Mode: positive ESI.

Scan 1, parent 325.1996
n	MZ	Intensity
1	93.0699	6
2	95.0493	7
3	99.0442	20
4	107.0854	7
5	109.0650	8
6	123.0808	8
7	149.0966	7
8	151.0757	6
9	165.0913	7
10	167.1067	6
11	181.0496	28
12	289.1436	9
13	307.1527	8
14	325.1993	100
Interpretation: By mass alone: 165.0913 C10H13O2+, 151.0757 C9H11O2+, 149.0966 C10H13O+, 123.0808 C8H11O+, 109.0650 C7H9O+, 107.0854 C8H11+, 99.0442 C5H7O2+, 95.0493 C6H7O+, 93.0699 C7H9+. Observed at 182 s.

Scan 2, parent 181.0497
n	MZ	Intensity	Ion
1	65.0389	8	C5H5+
2	85.0285	6	C4H5O2+
3	93.0700	8	C7H9+
4	95.0496	6	C6H7O+
5	97.0651	4	C6H9O+
6	107.0855	4
7	110.0363	5	C6H6O2+•
8	121.0650	4
9	121.1012	12
10	123.0806	12
11	153.0547	4	C8H9O3+
12	163.1122	4
13	171.0652	17
14	181.0498	100	C9H9O4+ (precursor)
Interpretation: Ion formula C9H9O4+; adduct and structure open. (p = 0.99). Observed at 183 s.

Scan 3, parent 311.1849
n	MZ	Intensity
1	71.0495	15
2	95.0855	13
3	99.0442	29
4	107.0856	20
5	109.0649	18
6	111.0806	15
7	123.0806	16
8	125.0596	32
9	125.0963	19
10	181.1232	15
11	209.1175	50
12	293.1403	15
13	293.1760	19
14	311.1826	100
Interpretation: Candidate ion formulas, none certain: C17H27O5+ 0.78. Assuming C17H27O5+: assigned ions: 293.1760 C17H25O4+, 209.1175 C12H17O3+, 181.1232 C11H17O2+, 125.0963 C8H13O+, 125.0596 C7H9O2+, 123.0806 C8H11O+, 111.0806 C7H11O+, 109.0649 C7H9O+, 107.0856 C8H11+, 99.0442 C5H7O2+, 95.0855 C7H11+, 71.0495 C4H7O+. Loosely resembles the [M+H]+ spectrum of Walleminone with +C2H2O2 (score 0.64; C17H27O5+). Observed at 183 s.

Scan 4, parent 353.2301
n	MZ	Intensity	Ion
1	91.8905	10
2	123.0425	14	C5H8NaO2+
3	123.0809	15	C8H11O+
4	128.0924	11
5	132.8239	11
6	135.0795	12
7	165.0912	10	C10H13O2+
8	177.0669	11
9	180.9741	10
10	189.1256	10	C11H18NaO+
11	237.1104	22	C11H18NaO4+
12	253.7667	10
13	335.2190	20	C18H32NaO4+
14	353.2312	100	C18H34NaO5+ (precursor)
Interpretation: C18H34NaO5+; most likely C18H34O5 as [M+Na]+. No structure assigned. A better scan would help confirm this. (p = 0.71). Observed at 184 s.

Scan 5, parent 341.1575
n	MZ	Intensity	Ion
1	71.0495	3	C4H7O+
2	91.8926	3
3	95.0856	3	C7H11+
4	99.0440	4	C5H7O2+
5	111.0803	7	C7H11O+
6	125.0962	5	C8H13O+
7	137.0600	3	C8H9O2+
8	141.0543	5	C7H9O3+
9	153.0915	4	C9H13O2+
10	169.0499	34	C8H9O4+
11	170.0577	22	C8H10O4+•
12	183.1017	3	C10H15O3+
13	305.1737	3
14	341.1575	100	C15H26NaO7+ (precursor)
Interpretation: Best ion formula, uncertain: C15H26NaO7+. This ion alone may not settle the call. (p = 0.86). Observed at 184 s.

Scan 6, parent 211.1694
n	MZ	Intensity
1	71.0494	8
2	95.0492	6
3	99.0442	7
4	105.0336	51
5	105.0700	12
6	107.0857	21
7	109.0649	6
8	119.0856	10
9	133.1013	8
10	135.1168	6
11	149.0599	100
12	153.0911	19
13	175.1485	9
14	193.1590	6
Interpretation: Ion formula C13H23O2+; adduct and structure open. Observed at 189 s.

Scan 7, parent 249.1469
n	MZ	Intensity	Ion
1	91.8934	7
2	99.0439	7	C5H7O2+
3	105.0333	6	C7H5O+
4	109.0650	25	C7H9O+
5	135.1578	5
6	145.1012	7	C11H13+
7	161.0964	8	C11H13O+
8	171.1174	9	C13H15+
9	173.0970	7
10	189.1283	8	C13H17O+
11	191.1069	7
12	213.1281	9
13	231.1387	7
14	249.1467	100	C13H22NaO3+ (precursor)
Interpretation: Best ion formula, uncertain: C13H22NaO3+. This ion alone may not settle the call. (p = 0.77). Observed at 196 s.

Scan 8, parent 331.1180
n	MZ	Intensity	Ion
1	95.0493	10	C6H7O+
2	137.0602	21	C8H9O2+
3	149.0595	8	C9H9O2+
4	151.0758	21	C9H11O2+
5	163.0759	6	C10H11O2+
6	183.0804	8	C13H11O+
7	189.0913	9	C12H13O2+
8	211.0766	12	C14H11O2+
9	238.0625	9	C15H10O3+•
10	255.1013	7	C16H15O3+
11	271.0972	6	C16H15O4+
12	287.1300	7
13	299.0932	6
14	331.1180	100	C18H19O6+ (precursor)
Interpretation: C18H19O6+; most likely C18H18O6 as [M+H]+. No structure assigned. (p = 0.84). Observed at 197 s.
Ranked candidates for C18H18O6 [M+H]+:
  7% COc1cc2c(c(OC)c1)Oc1cc(C)cc(OC)c1C(=O)OC2
  4% COc1cc(C)cc2c1Oc1ccc(CO)c(OC)c1C(=O)OC2
  89% other

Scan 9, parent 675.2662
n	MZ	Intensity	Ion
1	81.0286	6
2	101.0227	5	C4H5O3+
3	110.1490	5
4	137.0603	13	C8H9O2+
5	151.0391	100	C8H7O3+
6	163.0756	6	C10H11O2+
7	169.0495	17	C8H9O4+
8	226.1102	5
9	313.0934	9
10	402.4305	5
11	556.4258	6
Interpretation: [M+H]+ of C34H42O14; a weak lead is COc1cc(CC(CO)C(CO)Cc2ccc(OC3OC(COC(=O)c4ccc(O)c(OC)c4)C(O)C(O)C3O)c(OC)c2)ccc1O or something close to it. (p = 0.52). Observed at 200 s.
Ranked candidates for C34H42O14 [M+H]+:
  41% COc1cc(CC(CO)C(CO)Cc2ccc(OC3OC(COC(=O)c4ccc(O)c(OC)c4)C(O)C(O)C3O)c(OC)c2)ccc1O
  59% other

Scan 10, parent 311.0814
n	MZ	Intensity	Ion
1	92.0497	12	C6H6N+
2	99.0443	7	C5H7O2+
3	107.0857	9	C8H11+
4	108.0446	25	C6H6NO+
5	123.0804	11	C8H11O+
6	125.0965	9	C8H13O+
7	127.1118	9
8	156.0116	54	C6H6NO2S+
9	156.0771	61	C6H10N3O2+
10	175.1484	7
11	218.0237	8	C6H8N3O4S+
12	245.1040	15	C12H13N4O2+
13	275.2009	6
14	311.0812	100	C12H15N4O4S+ (precursor)
Interpretation: Tentatively Sulfadimethoxine, COc1cc(NS(=O)(=O)c2ccc(N)cc2)nc(OC)n1 (C12H14N4O4S, [M+H]+). Class: Benzene and substituted derivatives. (p = 0.52). Observed at 201 s.
Ranked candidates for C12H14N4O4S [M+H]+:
  52% Sulfadimethoxine, COc1cc(NS(=O)(=O)c2ccc(N)cc2)nc(OC)n1
  15% sulphamoprine, COc1cc(OC)nc(NS(=O)(=O)c2ccc(N)cc2)n1
  8% Sulfadoxine, COc1ncnc(NS(=O)(=O)c2ccc(N)cc2)c1OC
  25% other

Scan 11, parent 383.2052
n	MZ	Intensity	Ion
1	59.0497	15	C3H7O+
2	80.0235	10
3	83.0492	9	C5H7O+
4	92.1241	7
5	97.1323	7
6	99.0446	10	C5H7O2+
7	101.0596	10	C5H9O2+
8	107.0854	8	C8H11+
9	123.0418	100	C5H8NaO2+
10	137.0965	7	C9H13O+
11	139.0749	8	C8H11O2+
12	167.0684	14	C7H12NaO3+
13	269.3124	7
14	383.2026	19	C18H32NaO7+ (precursor)
Interpretation: C18H32NaO7+; most likely C18H32O7 as [M+Na]+. No structure assigned. This ion alone may not settle the call. (p = 0.73). Observed at 203 s.

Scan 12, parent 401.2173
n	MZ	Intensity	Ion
1	55.0185	5	C3H3O+
2	55.0550	7	C4H7+
3	83.0861	9	C6H11+
4	97.0650	100	C6H9O+
5	97.1014	25	C7H13+
6	107.0861	6	C8H11+
7	111.0806	15	C7H11O+
8	125.0963	32	C8H13O+
9	139.0756	35	C8H11O2+
10	167.0711	8	C9H11O3+
11	171.1022	12	C9H15O3+
12	189.1123	28	C9H17O4+
13	227.1296	7
14	245.1388	64	C12H21O5+
Interpretation: Best ion formula, uncertain: C20H33O8+. This spectrum alone may not be enough to confirm it. (p = 0.52). Observed at 204 s.

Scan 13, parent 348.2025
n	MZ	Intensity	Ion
1	55.0548	8	C4H7+
2	81.0702	6	C6H9+
3	97.0651	15	C6H9O+
4	97.1011	18	C7H13+
5	125.0597	31	C7H9O2+
6	125.0962	34	C8H13O+
7	143.0706	13	C7H11O3+
8	153.0912	7	C9H13O2+
9	171.1021	25	C9H15O3+
10	189.1122	58	C9H17O4+
11	277.1443	11	C16H21O4+
12	295.1545	52	C16H23O5+
13	295.1874	6
14	313.1650	100	C16H25O6+
Interpretation: Best ion formula, uncertain: C16H30NO7+. Observed at 205 s.

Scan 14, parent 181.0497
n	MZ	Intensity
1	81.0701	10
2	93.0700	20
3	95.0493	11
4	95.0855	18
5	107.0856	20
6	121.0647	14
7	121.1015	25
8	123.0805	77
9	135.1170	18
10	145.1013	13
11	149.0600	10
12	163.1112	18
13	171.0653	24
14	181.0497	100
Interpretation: Ion formula C9H9O4+; adduct and structure open. Some main peaks are unassigned, so the spectrum may be mixed. Observed at 210 s.

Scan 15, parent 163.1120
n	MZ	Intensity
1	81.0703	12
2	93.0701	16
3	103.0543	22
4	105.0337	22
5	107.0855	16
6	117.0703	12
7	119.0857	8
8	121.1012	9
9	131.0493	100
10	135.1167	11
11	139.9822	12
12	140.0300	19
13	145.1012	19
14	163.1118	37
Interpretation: Ion formula C11H15O+; adduct and structure open. Observed at 211 s.

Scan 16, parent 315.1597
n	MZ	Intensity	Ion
1	70.9603	5
2	72.0086	11
3	91.8897	12
4	100.0397	23
5	107.0493	100	C7H7O+
6	133.0651	64	C9H9O+
7	153.0919	8	C9H13O2+
8	161.0602	7	C10H9O2+
9	169.0981	25
10	225.8338	6
11	283.0979	13
12	283.2029	19
Interpretation: [M+H]+ of C19H22O4; a weak lead is Platyphyllonol, O=C(CCc1ccc(O)cc1)CC(O)CCc1ccc(O)cc1 or something close to it. A better scan would help confirm this. (p = 0.68). Observed at 211 s.
Ranked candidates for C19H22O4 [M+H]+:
  30% Platyphyllonol, O=C(CCc1ccc(O)cc1)CC(O)CCc1ccc(O)cc1
  70% other

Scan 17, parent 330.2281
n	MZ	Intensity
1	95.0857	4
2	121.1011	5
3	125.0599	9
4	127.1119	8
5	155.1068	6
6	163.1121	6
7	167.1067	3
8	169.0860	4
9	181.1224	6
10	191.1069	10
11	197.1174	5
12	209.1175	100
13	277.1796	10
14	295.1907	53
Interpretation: C17H32NO5+; most likely C17H28O5 as [M+NH4]+. No structure assigned. Some main peaks are unassigned, so the spectrum may be mixed. Observed at 213 s.

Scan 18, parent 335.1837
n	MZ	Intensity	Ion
1	81.0704	9	C6H9+
2	85.0650	9	C5H9O+
3	93.0703	14	C7H9+
4	95.0862	7	C7H11+
5	99.0442	10	C5H7O2+
6	107.0856	10	C8H11+
7	123.0807	10	C8H11O+
8	125.0967	16	C8H13O+
9	135.0809	7	C9H11O+
10	147.1174	8	C11H15+
11	151.1124	12	C10H15O+
12	159.1172	7	C12H15+
13	317.2121	10
14	335.1837	100	C17H28NaO5+ (precursor)
Interpretation: C17H28NaO5+; most likely C17H28O5 as [M+Na]+. No structure assigned. A better scan would help confirm this. (p = 0.75). Observed at 213 s.

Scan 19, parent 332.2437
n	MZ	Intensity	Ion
1	85.0649	24	C5H9O+
2	93.0700	17	C7H9+
3	99.0440	20	C5H7O2+
4	109.0650	20	C7H9O+
5	123.0805	26	C8H11O+
6	133.1013	29	C10H13+
7	135.0805	18	C9H11O+
8	151.1121	41	C10H15O+
9	169.1231	48	C10H17O2+
10	173.1330	13	C13H17+
11	175.1126	30	C12H15O+
12	191.1430	11
13	233.1543	58	C15H21O2+
14	251.1644	100	C15H23O3+
Interpretation: C17H34NO5+; most likely C17H30O5 as [M+NH4]+. No structure assigned. (p = 0.80). Observed at 214 s.

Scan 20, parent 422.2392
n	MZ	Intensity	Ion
1	83.0858	49	C6H11+
2	111.0809	28	C7H11O+
3	125.0962	36	C8H13O+
4	143.0706	54	C7H11O3+
5	157.0867	22	C8H13O3+
6	175.0968	40	C8H15O4+
7	189.1123	39	C9H17O4+
8	199.0971	19	C10H15O4+
9	213.1124	100	C11H17O4+
10	217.1074	88	C10H17O5+
11	227.1279	97	C12H19O4+
12	231.1226	44	C11H19O5+
13	245.1386	89	C12H21O5+
14	387.2018	78	C19H31O8+
Interpretation: Best ion formula, uncertain: C19H36NO9+. Observed at 216 s.

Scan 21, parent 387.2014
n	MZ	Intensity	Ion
1	55.0548	25	C4H7+
2	69.0704	36	C5H9+
3	83.0858	100	C6H11+
4	97.1013	29	C7H13+
5	111.0806	52	C7H11O+
6	125.0963	31	C8H13O+
7	137.0600	28	C8H9O2+
8	143.0705	46	C7H11O3+
9	157.0863	31	C8H13O3+
10	167.0711	27	C9H11O3+
11	175.0968	49	C8H15O4+
12	191.0704	47	C11H11O3+
13	213.1119	29	C11H17O4+
14	387.2021	32	C19H31O8+ (precursor)
Interpretation: Best ion formula, uncertain: C19H31O8+. (p = 0.88). Observed at 217 s.

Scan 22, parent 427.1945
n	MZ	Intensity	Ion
1	50.9990	4
2	59.0499	16	C3H7O+
3	95.0495	7	C6H7O+
4	99.0446	9	C5H7O2+
5	105.0703	6	C8H9+
6	123.0443	7	C7H7O2+
7	123.0806	5	C8H11O+
8	125.0965	6	C8H13O+
9	143.0721	6
10	151.0402	5
11	183.1017	6	C10H15O3+
12	199.0721	5
13	255.9415	5
14	427.1938	100	C19H32NaO9+ (precursor)
Interpretation: Best ion formula, uncertain: C19H32NaO9+. Observed at 217 s.

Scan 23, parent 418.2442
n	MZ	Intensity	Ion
1	55.0549	5	C4H7+
2	71.0495	28	C4H7O+
3	81.0702	5	C6H9+
4	83.0494	10	C5H7O+
5	99.0442	100	C5H7O2+
6	101.0601	7	C5H9O2+
7	167.0715	7
8	168.0738	6
9	181.0500	5	C9H9O4+
10	191.0714	4	C11H11O3+
11	191.1075	4	C12H15O2+
12	192.0743	4
13	209.1179	5	C12H17O3+
14	383.2070	14	C20H31O7+
Interpretation: C20H36NO8+; most likely C20H32O8 as [M+NH4]+. No structure assigned. (p = 0.85). Observed at 218 s.

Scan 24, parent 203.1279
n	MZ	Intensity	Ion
1	55.0548	22	C4H7+
2	69.0703	15	C5H9+
3	83.0857	100	C6H11+
4	93.0701	7	C7H9+
5	95.0859	6	C7H11+
6	111.0806	65	C7H11O+
7	121.0651	7	C8H9O+
8	129.0912	15	C7H13O2+
9	139.0755	46	C8H11O2+
10	157.0862	46	C8H13O3+
11	157.1224	15	C9H17O2+
12	175.0964	5	C8H15O4+
13	185.1173	4	C10H17O3+
14	203.1279	38	C10H19O4+ (precursor)
Interpretation: Tentatively 8-ethoxy-8-oxooctanoic acid, CCOC(=O)CCCCCCC(=O)O (C10H18O4, [M+H]+). Class: Fatty Acyls. (p = 0.69). Observed at 218 s.
Ranked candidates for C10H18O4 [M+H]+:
  69% 8-ethoxy-8-oxooctanoic acid, CCOC(=O)CCCCCCC(=O)O
  4% Sebacic acid, O=C(O)CCCCCCCCC(=O)O
  27% other

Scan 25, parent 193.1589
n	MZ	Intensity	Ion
1	81.0701	9	C6H9+
2	93.0701	21	C7H9+
3	105.0700	51	C8H9+
4	107.0858	23	C8H11+
5	119.0857	25	C9H11+
6	133.0648	56
7	133.1014	41	C10H13+
8	135.0804	8	C9H11O+
9	135.1170	66	C10H15+
10	137.0961	9	C9H13O+
11	147.1170	12	C11H15+
12	161.0599	100
13	175.1484	37	C13H19+
14	193.1587	19	C13H21O+ (precursor)
Interpretation: Ion formula C13H21O+; adduct and structure open. (p = 1.00). Observed at 220 s.

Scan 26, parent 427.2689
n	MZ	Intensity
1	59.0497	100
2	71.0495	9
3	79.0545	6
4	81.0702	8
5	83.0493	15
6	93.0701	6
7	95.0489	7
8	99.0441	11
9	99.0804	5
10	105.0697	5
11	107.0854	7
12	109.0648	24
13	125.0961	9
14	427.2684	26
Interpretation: Candidate ion formulas, none certain: C23H39O7+ 0.55. Assuming C23H39O7+: fragments: 125.0961 C8H13O+, 109.0648 C7H9O+, 107.0854 C8H11+, 105.0697 C8H9+, 99.0804 C6H11O+, 99.0441 C5H7O2+, 95.0489 C6H7O+, 93.0701 C7H9+, 83.0493 C5H7O+, 81.0702 C6H9+, 79.0545 C6H7+, 71.0495 C4H7O+, 59.0497 C3H7O+. Observed at 220 s.

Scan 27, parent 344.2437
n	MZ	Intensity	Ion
1	71.0495	7	C4H7O+
2	91.8898	7
3	99.0441	48	C5H7O2+
4	109.0649	9	C7H9O+
5	127.1118	16	C8H15O+
6	155.1065	13	C9H15O2+
7	163.1120	10	C11H15O+
8	187.1113	7	C13H15O+
9	205.1227	71
10	211.1328	8	C12H19O3+
11	223.1330	100
12	273.1849	13	C18H25O2+
13	291.1955	62	C18H27O3+
14	309.2065	78	C18H29O4+
Interpretation: C18H34NO5+; most likely C18H30O5 as [M+NH4]+. No structure assigned. (p = 0.91). Observed at 223 s.

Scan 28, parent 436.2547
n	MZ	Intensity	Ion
1	83.0858	41	C6H11+
2	97.1013	24	C7H13+
3	111.0806	28	C7H11O+
4	125.0963	41	C8H13O+
5	157.0862	26	C8H13O3+
6	171.1017	16	C9H15O3+
7	175.0968	44	C8H15O4+
8	189.1124	42	C9H17O4+
9	213.1123	75	C11H17O4+
10	227.1281	77	C12H19O4+
11	231.1230	100	C11H19O5+
12	245.1386	100	C12H21O5+
13	383.2064	19	C20H31O7+
14	401.2174	53	C20H33O8+
Interpretation: Best ion formula, uncertain: C20H38NO9+. Observed at 227 s.

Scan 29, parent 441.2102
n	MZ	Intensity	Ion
1	83.0858	6	C6H11+
2	97.1011	3	C7H13+
3	111.0808	3	C7H11O+
4	125.0961	4	C8H13O+
5	157.0863	2	C8H13O3+
6	175.0964	4	C8H15O4+
7	189.1129	3	C9H17O4+
8	197.0781	13	C8H14NaO4+
9	211.0947	13	C9H16NaO4+
10	231.1226	4	C11H19O5+
11	253.1057	9	C11H18NaO5+
12	267.1202	11	C12H20NaO5+
13	313.6621	4
14	441.2095	100	C20H34NaO9+ (precursor)
Interpretation: Best ion formula, uncertain: C20H34NaO9+. Observed at 227 s.

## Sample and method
Sample origin: Homo sapiens
Instrument: Q Exactive
Material: skin swab
Dataset: Pharm vs Control Skin study
MassIVE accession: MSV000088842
